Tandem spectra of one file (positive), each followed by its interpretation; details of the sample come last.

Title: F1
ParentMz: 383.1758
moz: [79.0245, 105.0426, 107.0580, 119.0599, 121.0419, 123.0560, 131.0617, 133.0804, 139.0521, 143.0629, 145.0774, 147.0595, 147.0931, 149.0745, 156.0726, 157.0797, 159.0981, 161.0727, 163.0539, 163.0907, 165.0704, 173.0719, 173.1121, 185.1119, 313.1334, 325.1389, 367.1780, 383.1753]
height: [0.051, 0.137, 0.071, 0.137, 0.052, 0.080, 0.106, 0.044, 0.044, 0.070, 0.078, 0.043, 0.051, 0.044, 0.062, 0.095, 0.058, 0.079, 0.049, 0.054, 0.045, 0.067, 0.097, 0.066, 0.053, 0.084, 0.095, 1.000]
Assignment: Fragments with one fitting formula: 165.0704 C13H9+, 119.0599 C7H7N2+. Observed at 3.0 min.

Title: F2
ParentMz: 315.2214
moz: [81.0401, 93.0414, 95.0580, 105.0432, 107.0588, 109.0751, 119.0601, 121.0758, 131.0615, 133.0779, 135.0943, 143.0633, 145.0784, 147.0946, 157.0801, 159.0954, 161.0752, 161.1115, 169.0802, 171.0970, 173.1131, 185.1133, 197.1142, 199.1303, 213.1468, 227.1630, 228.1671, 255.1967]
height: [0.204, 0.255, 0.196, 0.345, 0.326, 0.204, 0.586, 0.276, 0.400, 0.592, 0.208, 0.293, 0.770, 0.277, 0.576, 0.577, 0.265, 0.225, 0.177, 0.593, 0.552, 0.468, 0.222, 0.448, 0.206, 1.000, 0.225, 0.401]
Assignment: Unassigned. Observed at 5.8 min.

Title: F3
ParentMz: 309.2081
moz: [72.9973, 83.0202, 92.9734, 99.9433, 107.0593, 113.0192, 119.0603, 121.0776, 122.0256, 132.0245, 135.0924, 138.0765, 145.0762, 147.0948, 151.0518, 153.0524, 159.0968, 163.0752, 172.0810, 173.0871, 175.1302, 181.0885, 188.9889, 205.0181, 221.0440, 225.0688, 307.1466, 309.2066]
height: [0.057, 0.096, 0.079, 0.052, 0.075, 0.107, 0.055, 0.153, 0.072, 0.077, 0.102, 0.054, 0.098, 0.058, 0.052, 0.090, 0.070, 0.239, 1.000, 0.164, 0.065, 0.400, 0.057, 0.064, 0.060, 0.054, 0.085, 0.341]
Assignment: Fragments with one fitting formula: 119.0603 C7H7N2+. Observed at 7.6 min.

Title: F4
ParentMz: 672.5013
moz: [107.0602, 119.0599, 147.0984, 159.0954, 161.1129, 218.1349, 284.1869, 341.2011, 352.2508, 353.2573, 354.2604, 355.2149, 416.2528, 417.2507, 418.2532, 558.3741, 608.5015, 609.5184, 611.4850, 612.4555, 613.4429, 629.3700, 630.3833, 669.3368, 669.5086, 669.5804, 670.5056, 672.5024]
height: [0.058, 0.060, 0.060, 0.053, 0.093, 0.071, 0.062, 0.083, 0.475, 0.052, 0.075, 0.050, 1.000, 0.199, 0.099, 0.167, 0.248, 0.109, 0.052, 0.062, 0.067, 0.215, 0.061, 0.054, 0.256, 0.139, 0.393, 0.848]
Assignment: Fragments with one fitting formula: 119.0599 C7H7N2+, 107.0602 C6H7N2+. Observed at 10.3 min.

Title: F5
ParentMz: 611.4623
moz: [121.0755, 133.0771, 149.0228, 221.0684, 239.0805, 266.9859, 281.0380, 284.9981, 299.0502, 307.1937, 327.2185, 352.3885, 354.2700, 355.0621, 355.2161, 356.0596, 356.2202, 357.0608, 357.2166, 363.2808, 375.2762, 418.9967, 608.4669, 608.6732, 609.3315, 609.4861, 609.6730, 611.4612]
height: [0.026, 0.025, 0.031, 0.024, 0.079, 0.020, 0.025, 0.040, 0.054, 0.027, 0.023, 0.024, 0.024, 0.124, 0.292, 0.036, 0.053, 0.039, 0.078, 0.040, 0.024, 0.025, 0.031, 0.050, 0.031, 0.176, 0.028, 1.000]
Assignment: Unassigned. Observed at 10.8 min.

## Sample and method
Organism: Sarcophyton glaucum
Instrument: maXis
Sample metadata: extract: dichloromethane-methanol (1:1); method: C18 reverse phase, ESI positive, maXis; material: soft coral crude extract; setting: Turtle Cove; latitude and longitude as deposited: 7.08 N, 134.26 E; strain: S. glaucum clade D
Dataset: Sarcophyton coral samples from Palau
